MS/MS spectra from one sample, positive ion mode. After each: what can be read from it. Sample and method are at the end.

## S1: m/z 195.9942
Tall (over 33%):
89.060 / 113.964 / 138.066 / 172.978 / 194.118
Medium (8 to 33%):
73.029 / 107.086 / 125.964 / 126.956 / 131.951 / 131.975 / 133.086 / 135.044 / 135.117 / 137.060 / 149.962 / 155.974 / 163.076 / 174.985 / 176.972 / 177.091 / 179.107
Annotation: No formula scored well. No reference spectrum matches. Observed at 0.4 min.

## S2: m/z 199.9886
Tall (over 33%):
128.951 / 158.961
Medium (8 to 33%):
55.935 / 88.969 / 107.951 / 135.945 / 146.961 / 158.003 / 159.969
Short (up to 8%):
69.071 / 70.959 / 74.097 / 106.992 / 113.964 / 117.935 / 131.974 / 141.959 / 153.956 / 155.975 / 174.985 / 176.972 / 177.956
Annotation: Likely inorganic or metal-containing ion. Confidence 0.80. Observed at 0.5 min.

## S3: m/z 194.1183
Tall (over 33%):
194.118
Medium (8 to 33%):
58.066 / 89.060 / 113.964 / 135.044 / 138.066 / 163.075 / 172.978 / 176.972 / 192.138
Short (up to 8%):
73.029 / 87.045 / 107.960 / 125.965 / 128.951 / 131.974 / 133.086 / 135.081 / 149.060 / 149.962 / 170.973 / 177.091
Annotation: Likely formula C11H15NO2 ([M+H]+, ion C11H16NO2+). Confidence 0.80. Observed at 0.5 min.
Fragment ions: 58.066 C3H8N+; 73.029 C3H5O2+; 87.045 C4H7O2+; 135.044 C8H7O2+; 135.081 C9H11O+; 149.060 C9H9O2+; 163.075 C10H11O2+; 177.091 C11H13O2+; 194.118 C11H16NO2+ (precursor)
Possible structures for C11H15NO2 [M+H]+ (probability): 1,3-Benzodioxolylbutanamine, CCC(N)Cc1ccc2c(c1)OCO2: 0.06; CNC(C)Cc1cccc(C(=O)O)c1 (in silico): 0.05; 3,4-Methylenedioxy-N-methylamphetamine (MDMA), CNC(C)Cc1ccc2c(c1)OCO2: 0.04; not listed: 0.85

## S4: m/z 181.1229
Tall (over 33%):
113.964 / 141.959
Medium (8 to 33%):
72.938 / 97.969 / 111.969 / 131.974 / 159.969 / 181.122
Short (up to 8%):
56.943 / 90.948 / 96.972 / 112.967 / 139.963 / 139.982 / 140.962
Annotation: Best ion formula, uncertain: C11H17O2+. The call may need more than this one scan. Much of the strong signal is not assigned to this ion. Observed at 0.5 min.

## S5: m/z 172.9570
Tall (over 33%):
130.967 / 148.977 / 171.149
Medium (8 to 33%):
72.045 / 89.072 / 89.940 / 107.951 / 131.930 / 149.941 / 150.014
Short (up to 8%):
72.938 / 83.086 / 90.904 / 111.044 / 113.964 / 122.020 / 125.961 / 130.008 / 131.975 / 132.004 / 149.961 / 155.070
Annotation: No formula scored well. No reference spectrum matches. Observed at 0.5 min.

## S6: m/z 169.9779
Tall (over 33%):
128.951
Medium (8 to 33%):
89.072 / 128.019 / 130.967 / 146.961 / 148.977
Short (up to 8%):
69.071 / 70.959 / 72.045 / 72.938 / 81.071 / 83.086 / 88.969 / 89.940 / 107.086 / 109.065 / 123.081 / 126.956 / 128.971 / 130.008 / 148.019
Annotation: Probably not a sample metabolite as such: iron adduct ion, FeC4H6N2O2+. Confidence 0.97. Observed at 0.5 min.

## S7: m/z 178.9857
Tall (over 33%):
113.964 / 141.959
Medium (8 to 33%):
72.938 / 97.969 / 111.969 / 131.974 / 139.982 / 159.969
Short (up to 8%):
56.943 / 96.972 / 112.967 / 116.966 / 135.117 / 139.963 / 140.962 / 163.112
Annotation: Likely inorganic or metal-containing ion. Confidence 0.80. Observed at 0.5 min.

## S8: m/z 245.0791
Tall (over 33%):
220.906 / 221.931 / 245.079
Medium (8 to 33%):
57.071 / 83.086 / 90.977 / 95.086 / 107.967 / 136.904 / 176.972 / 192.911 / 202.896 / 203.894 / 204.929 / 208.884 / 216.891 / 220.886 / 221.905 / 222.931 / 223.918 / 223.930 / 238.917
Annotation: The ion is C12H14NaO4+. This ion alone may not settle the call. Much of the strong signal is not assigned to this ion. Observed at 0.5 min.

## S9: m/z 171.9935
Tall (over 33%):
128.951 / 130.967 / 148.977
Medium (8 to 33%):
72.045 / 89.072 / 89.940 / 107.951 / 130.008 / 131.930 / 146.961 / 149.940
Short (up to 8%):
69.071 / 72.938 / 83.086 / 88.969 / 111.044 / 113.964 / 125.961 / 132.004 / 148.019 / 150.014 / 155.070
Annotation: Likely inorganic or metal-containing ion. Confidence 0.80. Observed at 0.5 min.

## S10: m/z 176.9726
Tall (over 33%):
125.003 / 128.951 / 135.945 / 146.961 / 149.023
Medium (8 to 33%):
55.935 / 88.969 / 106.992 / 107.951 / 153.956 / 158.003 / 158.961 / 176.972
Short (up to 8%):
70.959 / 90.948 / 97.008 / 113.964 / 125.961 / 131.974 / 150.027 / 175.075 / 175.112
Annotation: Likely inorganic or metal-containing ion. Confidence 0.80. Observed at 0.7 min.

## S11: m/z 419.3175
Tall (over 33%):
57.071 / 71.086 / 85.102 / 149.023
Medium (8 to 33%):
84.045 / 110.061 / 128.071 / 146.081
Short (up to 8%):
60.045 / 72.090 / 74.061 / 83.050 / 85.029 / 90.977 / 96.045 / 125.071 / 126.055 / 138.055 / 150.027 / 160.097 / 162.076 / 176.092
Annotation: Likely formula C26H42O4 ([M+H]+, ion C26H43O4+). Class: Benzene and substituted derivatives. Confidence 0.94. Observed at 0.8 min.
Fragment ions: 57.071 C4H9+; 71.086 C5H11+; 83.050 C5H7O+; 85.029 C4H5O2+; 85.102 C6H13+; 149.023 C8H5O3+
Possible structures for C26H42O4 [M+H]+ (probability): Diisononyl phthalate, CC(C)CCCCCCOC(=O)c1ccccc1C(=O)OCCCCCCC(C)C: 0.30; Bis(3,5,5-trimethylhexyl) phthalate, CC(CCOC(=O)c1ccccc1C(=O)OCCC(C)CC(C)(C)C)CC(C)(C)C: 0.05; bis(2,4-dimethylheptyl) benzene-1,2-dicarboxylate, CCCC(C)CC(C)COC(=O)c1ccccc1C(=O)OCC(C)CC(C)CCC: 0.03; not listed: 0.62

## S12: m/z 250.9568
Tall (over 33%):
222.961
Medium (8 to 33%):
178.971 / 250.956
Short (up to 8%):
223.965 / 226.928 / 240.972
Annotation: Likely inorganic or metal-containing ion. Confidence 0.80. Observed at 0.8 min.

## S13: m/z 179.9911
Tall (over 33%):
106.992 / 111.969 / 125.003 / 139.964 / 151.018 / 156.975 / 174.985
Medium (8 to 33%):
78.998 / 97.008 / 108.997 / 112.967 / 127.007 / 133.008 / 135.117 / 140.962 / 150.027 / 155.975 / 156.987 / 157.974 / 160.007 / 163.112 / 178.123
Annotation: Probably not a sample metabolite as such: calcium adduct ion, CaC5H6N3S+. Confidence 0.54. Observed at 0.8 min.

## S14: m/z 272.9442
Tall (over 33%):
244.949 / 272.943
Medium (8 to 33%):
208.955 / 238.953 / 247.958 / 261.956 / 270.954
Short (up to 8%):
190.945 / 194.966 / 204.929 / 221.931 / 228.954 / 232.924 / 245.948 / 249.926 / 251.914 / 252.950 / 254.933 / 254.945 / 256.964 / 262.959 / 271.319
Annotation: Likely inorganic or metal-containing ion. Confidence 0.80. Observed at 0.8 min.

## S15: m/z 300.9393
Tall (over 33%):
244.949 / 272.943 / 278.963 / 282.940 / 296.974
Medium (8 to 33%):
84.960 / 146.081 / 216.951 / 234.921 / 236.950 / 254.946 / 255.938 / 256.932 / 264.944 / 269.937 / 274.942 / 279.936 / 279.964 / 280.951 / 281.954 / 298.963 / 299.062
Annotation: Likely inorganic or metal-containing ion. Confidence 0.65. Observed at 0.8 min.

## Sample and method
Listed for the study as a whole: Synechococcus, environmental samples
Instrument: Q Exactive HF-X
Preparation in this study: Solid-phase extracted (PPL) marine DOM samples; LC-MS/MS on Q Exactive HF-X, positive ionisation, MS2 acquisition.
Study design: Interlaboratory comparison of LC-MS analysis of marine dissolved organic matter and algal extracts. Runs are replicate injections of DOM samples and blanks from one lab in positive mode.
This injection: method: positive mode, MS2, Q Exactive HF-X
Project: DOM Interlab-LCMS 2021 - lab 18
Tags: DOM, Interlab LCMS
